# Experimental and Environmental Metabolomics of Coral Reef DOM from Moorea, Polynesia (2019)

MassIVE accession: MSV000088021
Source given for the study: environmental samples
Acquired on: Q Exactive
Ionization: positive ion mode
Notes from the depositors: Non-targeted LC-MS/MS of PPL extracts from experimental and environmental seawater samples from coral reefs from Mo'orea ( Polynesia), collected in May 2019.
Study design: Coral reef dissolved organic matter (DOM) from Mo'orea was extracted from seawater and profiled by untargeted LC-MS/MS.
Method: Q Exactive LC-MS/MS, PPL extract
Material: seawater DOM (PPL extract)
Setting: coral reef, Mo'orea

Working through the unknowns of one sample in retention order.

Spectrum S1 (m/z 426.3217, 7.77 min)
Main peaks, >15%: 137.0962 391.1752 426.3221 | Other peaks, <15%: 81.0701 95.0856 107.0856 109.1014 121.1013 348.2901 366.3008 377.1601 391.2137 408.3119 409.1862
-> Peaks explained: 408.3119 C24H42NO4+, 137.0962 C9H13O+, 109.1014 C8H13+, 107.0856 C8H11+, 95.0856 C7H11+, 81.0701 C6H9+. Best ion formula, uncertain: C24H44NO5+.

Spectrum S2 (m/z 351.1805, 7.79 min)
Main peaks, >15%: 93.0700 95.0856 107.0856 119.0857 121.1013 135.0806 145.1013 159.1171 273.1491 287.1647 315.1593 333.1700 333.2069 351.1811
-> Peaks explained: 333.1700 C19H25O5+, 107.0856 C8H11+. C19H27O6+; most likely C19H26O6 as [M+H]+. No structure assigned.

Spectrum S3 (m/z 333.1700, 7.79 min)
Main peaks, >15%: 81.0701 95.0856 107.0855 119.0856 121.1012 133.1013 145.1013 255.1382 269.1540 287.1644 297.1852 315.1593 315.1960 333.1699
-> Fragments: 315.1593 C19H23O4+, 287.1644 C18H23O3+. Ion formula C19H25O5+; adduct and structure open.

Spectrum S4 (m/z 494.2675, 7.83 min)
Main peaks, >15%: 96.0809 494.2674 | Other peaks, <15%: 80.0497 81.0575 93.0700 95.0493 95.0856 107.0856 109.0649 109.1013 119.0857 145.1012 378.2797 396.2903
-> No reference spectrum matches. Candidate ion formulas, none certain: C26H41NO6P+ (score 0.74, explains 96%). Top candidate: [M+H]+ of C26H40NO6P. Under C26H41NO6P+: assigned ions: 396.2903 C26H38NO2+, 96.0809 C6H10N+, 95.0493 C6H7O+. Neutral losses: H3PO4 to 396.2903.

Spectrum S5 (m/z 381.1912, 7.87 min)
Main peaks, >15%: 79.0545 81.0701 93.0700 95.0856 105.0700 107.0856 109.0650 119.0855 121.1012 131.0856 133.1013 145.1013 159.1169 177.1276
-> Fragment formulas: 133.1013 C10H13+, 121.1012 C9H13+, 107.0856 C8H11+, 95.0856 C7H11+, 93.0700 C7H9+, 81.0701 C6H9+. Best ion formula, uncertain: C20H29O7+.

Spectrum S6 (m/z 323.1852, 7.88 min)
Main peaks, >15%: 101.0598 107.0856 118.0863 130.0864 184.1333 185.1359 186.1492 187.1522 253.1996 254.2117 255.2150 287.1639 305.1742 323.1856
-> Assigned ions: 305.1742 C18H25O4+, 287.1639 C18H23O3+, 107.0856 C8H11+, 101.0598 C5H9O2+. Best ion formula, uncertain: C18H27O5+.

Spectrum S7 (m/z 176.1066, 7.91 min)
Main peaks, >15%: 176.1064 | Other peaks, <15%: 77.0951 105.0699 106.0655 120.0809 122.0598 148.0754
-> Best ion formula, uncertain: C11H14NO+. This scan alone may not settle the call.

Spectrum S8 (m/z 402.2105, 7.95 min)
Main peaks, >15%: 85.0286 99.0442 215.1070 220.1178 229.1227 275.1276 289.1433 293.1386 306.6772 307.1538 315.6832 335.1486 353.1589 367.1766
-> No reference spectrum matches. Formula: undetermined. Low-mass fragments fit 99.0442 C5H7O2+, 85.0286 C4H5O2+.

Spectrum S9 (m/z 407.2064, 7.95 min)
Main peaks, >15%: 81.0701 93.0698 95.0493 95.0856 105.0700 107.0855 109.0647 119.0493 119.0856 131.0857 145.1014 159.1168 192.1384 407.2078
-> Fragments: 159.1168 C12H15+, 119.0856 C9H11+, 109.0647 C7H9O+, 107.0855 C8H11+, 95.0493 C6H7O+, 81.0701 C6H9+. C22H31O7+; most likely C22H30O7 as [M+H]+. No structure assigned.

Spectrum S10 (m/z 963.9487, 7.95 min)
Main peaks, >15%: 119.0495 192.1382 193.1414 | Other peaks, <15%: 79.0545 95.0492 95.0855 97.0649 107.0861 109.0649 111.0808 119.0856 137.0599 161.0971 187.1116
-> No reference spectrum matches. Formula: undetermined. Low-mass fragments fit 119.0856 C9H11+, 111.0808 C7H11O+, 109.0649 C7H9O+, 95.0855 C7H11+, 95.0492 C6H7O+.

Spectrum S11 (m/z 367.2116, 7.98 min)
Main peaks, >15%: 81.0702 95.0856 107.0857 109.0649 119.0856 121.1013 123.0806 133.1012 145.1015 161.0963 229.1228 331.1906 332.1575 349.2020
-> Peaks explained: 349.2020 C20H29O5+, 133.1012 C10H13+, 119.0856 C9H11+, 107.0857 C8H11+. Ion formula C20H31O6+; adduct and structure open.

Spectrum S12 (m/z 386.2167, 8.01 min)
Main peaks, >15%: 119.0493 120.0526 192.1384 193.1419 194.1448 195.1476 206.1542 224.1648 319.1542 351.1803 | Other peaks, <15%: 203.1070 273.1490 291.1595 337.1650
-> C19H32NO7+; most likely C19H31NO7 as [M+H]+. No structure assigned. This scan alone may not settle the call.

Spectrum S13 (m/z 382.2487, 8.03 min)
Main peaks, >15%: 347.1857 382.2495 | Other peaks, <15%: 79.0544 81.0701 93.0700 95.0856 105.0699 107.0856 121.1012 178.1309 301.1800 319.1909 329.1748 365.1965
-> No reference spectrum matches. Formula: undetermined. Low-mass fragments fit 121.1012 C9H13+, 105.0699 C8H9+, 95.0856 C7H11+, 93.0700 C7H9+, 81.0701 C6H9+.

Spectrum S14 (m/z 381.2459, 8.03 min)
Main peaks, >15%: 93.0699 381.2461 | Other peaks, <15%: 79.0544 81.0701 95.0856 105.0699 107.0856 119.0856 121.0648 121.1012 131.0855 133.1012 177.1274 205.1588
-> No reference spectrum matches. Candidate ion formulas, none certain: C22H37O3S+ (score 0.57, explains 100%). Under C22H37O3S+: fragments: 177.1274 C12H17O+, 93.0699 C7H9+, 81.0701 C6H9+.

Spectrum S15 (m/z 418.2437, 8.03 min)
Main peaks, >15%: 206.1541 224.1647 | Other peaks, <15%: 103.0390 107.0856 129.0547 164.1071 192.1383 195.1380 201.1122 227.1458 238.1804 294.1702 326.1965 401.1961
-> Main product ions: 326.1965 C17H28NO5+, 238.1804 C14H24NO2+, 224.1647 C13H22NO2+, 206.1541 C13H20NO+. Best ion formula, uncertain: C20H36NO8+.
